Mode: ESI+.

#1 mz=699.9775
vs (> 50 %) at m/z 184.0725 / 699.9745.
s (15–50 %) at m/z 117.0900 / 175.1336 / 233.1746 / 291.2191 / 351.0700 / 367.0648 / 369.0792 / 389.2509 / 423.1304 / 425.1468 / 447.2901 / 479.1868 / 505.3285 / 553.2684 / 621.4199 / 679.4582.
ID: No confident formula. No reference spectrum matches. It comes off at 542 s.

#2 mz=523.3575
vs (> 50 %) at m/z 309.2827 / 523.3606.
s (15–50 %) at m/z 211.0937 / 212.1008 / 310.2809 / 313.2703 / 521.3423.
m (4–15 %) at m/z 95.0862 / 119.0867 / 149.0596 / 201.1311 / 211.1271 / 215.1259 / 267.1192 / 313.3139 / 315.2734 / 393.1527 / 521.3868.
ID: Ion formula probably C28H52NaO7+. A better scan would help confirm this. It comes off at 541 s.

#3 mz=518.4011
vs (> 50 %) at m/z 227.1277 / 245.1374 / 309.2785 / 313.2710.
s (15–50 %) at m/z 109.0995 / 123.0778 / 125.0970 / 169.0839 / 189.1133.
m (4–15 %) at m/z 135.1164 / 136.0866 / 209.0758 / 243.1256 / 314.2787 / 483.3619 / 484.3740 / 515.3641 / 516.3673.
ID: Ion formula probably C28H56NO7+. It comes off at 543 s.

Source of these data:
Source: Homo sapiens
Acquired on: maXis
Study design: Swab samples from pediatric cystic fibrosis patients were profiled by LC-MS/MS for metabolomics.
Method: maXis LC-MS/MS
Clinical group: pediatric cystic fibrosis
Project: Pediatric CF samples
